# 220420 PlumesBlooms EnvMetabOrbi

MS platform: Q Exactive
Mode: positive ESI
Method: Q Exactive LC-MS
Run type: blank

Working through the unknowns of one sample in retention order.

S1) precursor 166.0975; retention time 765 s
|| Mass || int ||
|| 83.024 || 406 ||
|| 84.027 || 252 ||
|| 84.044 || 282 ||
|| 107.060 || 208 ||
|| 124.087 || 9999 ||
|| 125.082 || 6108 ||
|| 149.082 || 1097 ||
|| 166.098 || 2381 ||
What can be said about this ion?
Ion C8H12N3O+, likely [M+H]+ of C8H11N3O; structure open.
Candidates for C8H11N3O [M+H]+, with the chance of each: N-(2,5-dimethylpyrimidin-4-yl)acetamide, CC(=O)Nc1nc(C)ncc1C (in silico) (0.09) | CC(=O)Nc1cnc(C)nc1C (in silico) (0.04) | CC(=O)Nc1nc(C)cnc1C (in silico) (0.04) | something else (0.83)
Assigned peaks: 166.098 precursor | 124.087 C6H10N3+ (loss of C2H2O) | 83.024 C3H3N2O+ (loss of C5H9N)

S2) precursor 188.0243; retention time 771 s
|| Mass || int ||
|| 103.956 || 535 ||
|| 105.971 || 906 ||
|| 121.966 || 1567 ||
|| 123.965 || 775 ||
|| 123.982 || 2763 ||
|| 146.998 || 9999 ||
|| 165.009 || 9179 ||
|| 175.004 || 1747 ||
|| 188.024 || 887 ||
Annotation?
Likely iron adduct ion: FeC5H12N2O2+.

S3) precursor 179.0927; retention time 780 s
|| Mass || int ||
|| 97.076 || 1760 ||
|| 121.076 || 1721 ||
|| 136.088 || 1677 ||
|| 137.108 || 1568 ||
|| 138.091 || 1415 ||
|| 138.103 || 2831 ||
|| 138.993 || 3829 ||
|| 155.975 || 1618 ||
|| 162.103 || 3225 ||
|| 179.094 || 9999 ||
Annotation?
The ion is C8H11N4O+. A better scan would help confirm this.

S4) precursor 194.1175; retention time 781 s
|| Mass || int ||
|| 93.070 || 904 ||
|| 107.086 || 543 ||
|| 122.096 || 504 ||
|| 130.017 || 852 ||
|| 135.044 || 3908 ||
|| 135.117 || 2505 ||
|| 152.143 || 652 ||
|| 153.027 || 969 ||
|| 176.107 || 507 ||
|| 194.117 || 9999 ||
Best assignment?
Ion C11H16NO2+, likely [M+H]+ of C11H15NO2; structure open.
Assigned peaks: 194.117 precursor | 176.107 C11H14NO+ (loss of H2O) | 135.117 C10H15+ (loss of CHNO2) | 135.044 C8H7O2+ (loss of C3H9N) | 122.096 C8H12N+ (loss of C3H4O2) | 107.086 C8H11+ (loss of C3H5NO2) | 93.070 C7H9+ (loss of C4H7NO2)

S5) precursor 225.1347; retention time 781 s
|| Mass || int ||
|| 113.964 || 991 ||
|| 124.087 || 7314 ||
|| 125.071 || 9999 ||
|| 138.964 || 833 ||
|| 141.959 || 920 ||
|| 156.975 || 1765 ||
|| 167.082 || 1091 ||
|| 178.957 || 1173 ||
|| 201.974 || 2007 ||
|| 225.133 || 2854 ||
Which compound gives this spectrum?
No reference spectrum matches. Formula candidates: C10H17N4O2+ (score 0.10, explains 39%). Fragments with one fitting formula: 167.082 C8H11N2O2+, 125.071 C6H9N2O+, 124.087 C6H10N3+.

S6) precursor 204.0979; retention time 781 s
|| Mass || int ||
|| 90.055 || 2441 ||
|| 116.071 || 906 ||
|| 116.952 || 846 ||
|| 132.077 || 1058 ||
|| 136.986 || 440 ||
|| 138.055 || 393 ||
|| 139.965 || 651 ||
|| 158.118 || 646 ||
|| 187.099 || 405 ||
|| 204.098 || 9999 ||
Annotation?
Ion formula probably C7H14N3O4+. This spectrum alone may not be enough to confirm it.
Assigned peaks: 204.098 precursor | 132.077 C4H10N3O2+ (loss of C3H4O2) | 116.071 C5H10NO2+ (loss of C2H4N2O2) | 90.055 C3H8NO2+ (loss of C4H6N2O2)

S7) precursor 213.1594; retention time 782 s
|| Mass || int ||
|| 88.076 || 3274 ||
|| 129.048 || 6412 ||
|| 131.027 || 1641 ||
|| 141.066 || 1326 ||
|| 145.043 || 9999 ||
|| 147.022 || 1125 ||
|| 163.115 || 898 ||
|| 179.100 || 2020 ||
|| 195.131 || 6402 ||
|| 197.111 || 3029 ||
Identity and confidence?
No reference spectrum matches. Formula: undetermined. Fragments with one fitting formula: 141.066 C6H9N2O2+, 88.076 C4H10NO+.

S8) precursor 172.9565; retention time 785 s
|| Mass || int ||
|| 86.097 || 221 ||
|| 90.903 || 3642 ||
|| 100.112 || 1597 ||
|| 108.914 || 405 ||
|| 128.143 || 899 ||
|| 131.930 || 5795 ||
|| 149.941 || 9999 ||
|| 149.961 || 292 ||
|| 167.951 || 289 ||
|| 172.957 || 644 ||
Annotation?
Reads as inorganic or metal-containing ion.

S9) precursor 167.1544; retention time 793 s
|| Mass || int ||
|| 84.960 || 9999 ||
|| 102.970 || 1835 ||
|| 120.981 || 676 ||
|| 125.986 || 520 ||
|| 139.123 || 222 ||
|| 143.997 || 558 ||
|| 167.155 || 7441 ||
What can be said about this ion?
Ion formula probably C10H19N2+. This spectrum alone may not be enough to confirm it. Much of the strong signal is not assigned to this ion.

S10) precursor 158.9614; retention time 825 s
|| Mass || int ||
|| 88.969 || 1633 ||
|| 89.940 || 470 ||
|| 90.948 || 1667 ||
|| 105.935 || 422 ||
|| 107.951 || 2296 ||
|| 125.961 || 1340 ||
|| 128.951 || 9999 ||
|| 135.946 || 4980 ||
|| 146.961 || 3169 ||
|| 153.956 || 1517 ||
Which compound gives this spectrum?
Reads as inorganic or metal-containing ion.
